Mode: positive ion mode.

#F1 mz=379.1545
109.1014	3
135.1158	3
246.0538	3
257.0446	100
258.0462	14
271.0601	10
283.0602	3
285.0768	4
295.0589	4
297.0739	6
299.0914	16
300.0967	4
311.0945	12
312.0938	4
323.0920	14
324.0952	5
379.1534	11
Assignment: Ion C23H23O5+, likely [M+H]+ of C23H22O5; structure open. Class: Benzopyrans. Confidence 0.76. Observed at 6.1 min.
Peak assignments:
257.0446 C14H9O5+ (loss of C9H14)
271.0601 C15H11O5+ (loss of C8H12)
285.0768 C16H13O5+ (loss of C7H10)
295.0589 C17H11O5+ (loss of C6H12)
299.0914 C17H15O5+ (loss of C6H8)
323.0920 C19H15O5+ (loss of C4H8)
379.1534 C23H23O5+ precursor
Ranked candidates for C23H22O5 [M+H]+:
CC(C)=CCCC1(C)C=Cc2c(cc(O)c3c(=O)c4cc(O)ccc4oc23)O1 (0.07)
CC(C)=CCCC1(C)C=Cc2c(cc(O)c3c(=O)c4cccc(O)c4oc23)O1 (0.04)
not listed (0.89)

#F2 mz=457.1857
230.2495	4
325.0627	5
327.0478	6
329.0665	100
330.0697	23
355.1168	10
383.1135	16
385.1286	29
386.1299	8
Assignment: Tentative composition C25H29O8+. Confidence 0.80. Observed at 6.2 min.
Peak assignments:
329.0665 C17H13O7+ (loss of C8H16O)
355.1168 C20H19O6+ (loss of C5H10O2)
383.1135 C21H19O7+ (loss of C4H10O)
385.1286 C21H21O7+ (loss of C4H8O)

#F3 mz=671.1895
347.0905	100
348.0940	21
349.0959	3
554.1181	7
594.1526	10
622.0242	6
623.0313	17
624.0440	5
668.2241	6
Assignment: Ion C38H32NaO10+, likely [2M+Na]+ of C19H16O5; structure open. Class: Benzopyrans. This ion alone may not settle the call. Confidence 0.79. Observed at 6.2 min.

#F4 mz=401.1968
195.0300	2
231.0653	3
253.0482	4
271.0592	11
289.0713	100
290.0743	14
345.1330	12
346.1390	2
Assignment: Tentative composition C23H29O6+. Confidence 0.80. Observed at 6.3 min.
Peak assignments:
271.0592 C15H11O5+ (loss of C8H18O)
289.0713 C15H13O6+ (loss of C8H16)
345.1330 C19H21O6+ (loss of C4H8)

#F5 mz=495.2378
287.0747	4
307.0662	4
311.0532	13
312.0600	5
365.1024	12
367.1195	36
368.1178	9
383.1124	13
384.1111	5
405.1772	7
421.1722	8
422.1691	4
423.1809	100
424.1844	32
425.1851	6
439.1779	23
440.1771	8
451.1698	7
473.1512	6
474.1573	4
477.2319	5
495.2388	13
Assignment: Tentative composition C29H35O7+. Confidence 0.70. Observed at 6.7 min.
Peak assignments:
365.1024 C21H17O6+ (loss of C8H18O)
383.1124 C21H19O7+ (loss of C8H16)
423.1809 C25H27O6+ (loss of C4H8O)
495.2388 C29H35O7+ precursor

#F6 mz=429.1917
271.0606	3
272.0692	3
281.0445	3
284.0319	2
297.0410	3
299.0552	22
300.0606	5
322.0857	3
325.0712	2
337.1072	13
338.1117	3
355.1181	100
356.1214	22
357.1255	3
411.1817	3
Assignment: Tentatively garcinone D, COc1c(O)cc2oc3cc(O)c(CC=C(C)C)c(O)c3c(=O)c2c1CCC(C)(C)O or a related isomer (C24H28O7, [M+H]+). Class: Benzopyrans. Confidence 0.68. Observed at 6.8 min.
Peak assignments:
299.0552 C16H11O6+ (loss of C8H18O)
355.1181 C20H19O6+ (loss of C4H10O)
Ranked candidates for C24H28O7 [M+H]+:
garcinone D, COc1c(O)cc2oc3cc(O)c(CC=C(C)C)c(O)c3c(=O)c2c1CCC(C)(C)O (0.05)
3-Isomangostin, COc1c(O)cc2oc3cc4c(c(O)c3c(=O)c2c1CCC(C)(C)O)CCC(C)(C)O4 (0.03)
Cratoxylone, COc1c(O)cc2oc3cc(O)c(CCC(C)(C)O)c(O)c3c(=O)c2c1CC=C(C)C (0.03)
not listed (0.89)

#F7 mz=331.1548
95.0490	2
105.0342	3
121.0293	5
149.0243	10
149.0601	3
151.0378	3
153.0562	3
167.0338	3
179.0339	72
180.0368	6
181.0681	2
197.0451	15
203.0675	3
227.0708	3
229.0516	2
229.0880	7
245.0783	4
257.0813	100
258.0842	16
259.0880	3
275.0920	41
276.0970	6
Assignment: Ion C19H23O5+, likely [M+H]+ of C19H22O5; structure open. Confidence 0.78. Observed at 6.8 min.
Peak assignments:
121.0293 C7H5O2+
149.0243 C8H5O3+ (loss of C11H18O2)
179.0339 C9H7O4+ (loss of C10H16O)
197.0451 C9H9O5+ (loss of C10H14)
257.0813 C15H13O4+ (loss of C4H10O)
275.0920 C15H15O5+ (loss of C4H8)

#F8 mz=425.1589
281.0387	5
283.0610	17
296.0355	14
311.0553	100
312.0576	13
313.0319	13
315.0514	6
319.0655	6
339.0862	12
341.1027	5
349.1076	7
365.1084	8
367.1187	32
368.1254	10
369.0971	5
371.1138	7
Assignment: Candidate ion formulas, none certain: C24H25O7+, score 0.24. Observed at 6.9 min.

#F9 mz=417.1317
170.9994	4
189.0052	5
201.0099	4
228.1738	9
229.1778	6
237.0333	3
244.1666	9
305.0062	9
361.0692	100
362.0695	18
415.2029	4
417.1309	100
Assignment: Ion C23H22NaO6+, likely [M+Na]+ of C23H22O6; structure open. Class: Benzopyrans. Confidence 0.73. Observed at 7.0 min.
Peak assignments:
361.0692 C19H14NaO6+ (loss of C4H8)
417.1309 C23H22NaO6+ precursor
Ranked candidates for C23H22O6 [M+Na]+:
garcinone B, CC(C)=CCc1c(O)cc2oc3cc(O)c4c(c3c(=O)c2c1O)C=CC(C)(C)O4 (0.24)
CC1(C)C=Cc2cc3c(=O)c4c(O)c5c(cc4oc3c(O)c2O1)OC(C)(C)CC5 (0.06)
lastixanthone D, CC(C)=CCc1c(O)cc2oc3c(O)c4c(cc3c(=O)c2c1O)C=CC(C)(C)O4 (0.04)
not listed (0.66)

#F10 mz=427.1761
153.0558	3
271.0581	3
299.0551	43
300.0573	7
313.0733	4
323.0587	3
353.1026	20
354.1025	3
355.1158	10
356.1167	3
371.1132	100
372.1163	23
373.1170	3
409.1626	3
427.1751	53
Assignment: Ion C24H27O7+, likely [M+H]+ of C24H26O7; structure open. Class: Benzopyrans. Confidence 0.77. Observed at 7.1 min.
Peak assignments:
299.0551 C16H11O6+ (loss of C8H16O)
353.1026 C20H17O6+ (loss of C4H10O)
371.1132 C20H19O7+ (loss of C4H8)
427.1751 C24H27O7+ precursor

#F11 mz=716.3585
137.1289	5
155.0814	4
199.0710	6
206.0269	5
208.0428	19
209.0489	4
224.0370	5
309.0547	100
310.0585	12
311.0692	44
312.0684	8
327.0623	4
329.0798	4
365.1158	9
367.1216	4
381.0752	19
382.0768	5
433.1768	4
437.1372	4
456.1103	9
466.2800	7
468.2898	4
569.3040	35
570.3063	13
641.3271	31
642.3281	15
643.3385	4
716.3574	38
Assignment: Losses from the precursor: C2H5NO2 to 641.3271. Candidate ion formulas, none certain: C41H54N3O4S2+, score 0.10. Observed at 7.1 min.

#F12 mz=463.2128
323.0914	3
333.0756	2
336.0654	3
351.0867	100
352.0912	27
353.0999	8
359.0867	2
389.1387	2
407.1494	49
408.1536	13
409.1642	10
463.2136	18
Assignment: Ion C28H31O6+, likely [M+H]+ of C28H30O6; structure open. Class: Benzopyrans. Confidence 0.88. Observed at 7.1 min.
Peak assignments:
351.0867 C20H15O6+ (loss of C8H16)
407.1494 C24H23O6+ (loss of C4H8)
409.1642 C24H25O6+ (loss of C4H6)
463.2136 C28H31O6+ precursor

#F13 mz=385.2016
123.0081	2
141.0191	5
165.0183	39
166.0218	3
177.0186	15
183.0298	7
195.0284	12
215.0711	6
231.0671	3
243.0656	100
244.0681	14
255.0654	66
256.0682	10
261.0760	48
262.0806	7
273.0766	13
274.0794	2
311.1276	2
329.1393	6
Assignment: Ion C23H29O5+, likely [M+H]+ of C23H28O5; structure open. Confidence 0.78. Observed at 7.2 min.
Peak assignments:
141.0191 C6H5O4+
165.0183 C8H5O4+
177.0186 C9H5O4+
195.0284 C9H7O5+ (loss of C14H22)
215.0711 C13H11O3+ (loss of C10H18O2)
243.0656 C14H11O4+ (loss of C9H18O)
255.0654 C15H11O4+ (loss of C8H18O)
261.0760 C14H13O5+ (loss of C9H16)
273.0766 C15H13O5+ (loss of C8H16)
329.1393 C19H21O5+ (loss of C4H8)

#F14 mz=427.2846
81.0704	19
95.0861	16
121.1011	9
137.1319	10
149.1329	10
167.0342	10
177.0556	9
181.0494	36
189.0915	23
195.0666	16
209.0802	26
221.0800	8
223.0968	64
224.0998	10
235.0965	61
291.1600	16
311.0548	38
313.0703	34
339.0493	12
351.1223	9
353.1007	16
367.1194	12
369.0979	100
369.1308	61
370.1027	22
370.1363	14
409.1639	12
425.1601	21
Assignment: Ion C27H39O4+, likely [M+H]+ of C27H38O4; structure open. Some main peaks are unassigned, so the spectrum may be mixed. Observed at 7.3 min.

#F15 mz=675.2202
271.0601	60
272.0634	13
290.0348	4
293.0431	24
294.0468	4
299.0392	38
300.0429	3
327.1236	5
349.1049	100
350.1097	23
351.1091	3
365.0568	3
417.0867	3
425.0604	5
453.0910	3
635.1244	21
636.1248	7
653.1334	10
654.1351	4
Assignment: Ion C38H36NaO10+, likely [2M+Na]+ of C19H18O5; structure open. Class: Benzopyrans. This ion alone may not settle the call. Confidence 0.87. Observed at 7.4 min.
Peak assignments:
271.0601 C15H11O5+
293.0431 C15H10NaO5+
299.0392 C12H11O9+
327.1236 C19H19O5+
349.1049 C19H18NaO5+

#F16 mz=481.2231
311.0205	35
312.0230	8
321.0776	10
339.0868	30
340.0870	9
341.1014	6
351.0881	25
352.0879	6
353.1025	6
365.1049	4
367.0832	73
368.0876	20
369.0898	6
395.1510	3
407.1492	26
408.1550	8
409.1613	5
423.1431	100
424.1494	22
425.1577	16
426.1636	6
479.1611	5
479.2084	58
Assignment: Candidate ion formulas, none certain: C23H38NaO7S+, score 0.11. Observed at 7.4 min.

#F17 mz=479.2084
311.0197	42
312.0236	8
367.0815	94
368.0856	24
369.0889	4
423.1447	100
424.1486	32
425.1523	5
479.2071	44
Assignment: Tentative composition C28H31O7+. Confidence 0.61. Observed at 7.5 min.
Peak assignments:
367.0815 C20H15O7+ (loss of C8H16)
423.1447 C24H23O7+ (loss of C4H8)
479.2071 C28H31O7+ precursor

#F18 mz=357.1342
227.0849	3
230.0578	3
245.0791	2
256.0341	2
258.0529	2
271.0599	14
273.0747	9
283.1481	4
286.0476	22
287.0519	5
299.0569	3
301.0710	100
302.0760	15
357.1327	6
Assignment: Ion C20H21O6+, likely [M+H]+ of C20H20O6; structure open. Class: Benzopyrans. Confidence 0.87. Observed at 7.5 min.
Peak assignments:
271.0599 C15H11O5+ (loss of C5H10O)
273.0747 C15H13O5+ (loss of C5H8O)
286.0476 C15H10O6+•
301.0710 C16H13O6+ (loss of C4H8)
357.1327 C20H21O6+ precursor

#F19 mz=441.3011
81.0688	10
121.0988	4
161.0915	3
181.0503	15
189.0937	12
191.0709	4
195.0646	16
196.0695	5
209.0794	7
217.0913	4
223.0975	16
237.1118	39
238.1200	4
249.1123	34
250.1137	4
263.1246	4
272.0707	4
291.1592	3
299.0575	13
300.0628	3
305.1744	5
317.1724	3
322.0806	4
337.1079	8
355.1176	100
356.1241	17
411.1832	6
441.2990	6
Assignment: Tentative composition C28H41O4+. Some main peaks are unassigned, so the spectrum may be mixed. Observed at 7.6 min.

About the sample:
Source given for the study: food metagenome
Acquired on: maXis
Sample metadata: setting: solid material, frozen; extract: ethanol-water (19:1); food category: food_source_plant; material: mangosteen; method: C18 reverse phase UHPLC, ESI positive, Bruker maXis impact HD
Data set: GFOP - Food - Beverage - Data set 1
Tags: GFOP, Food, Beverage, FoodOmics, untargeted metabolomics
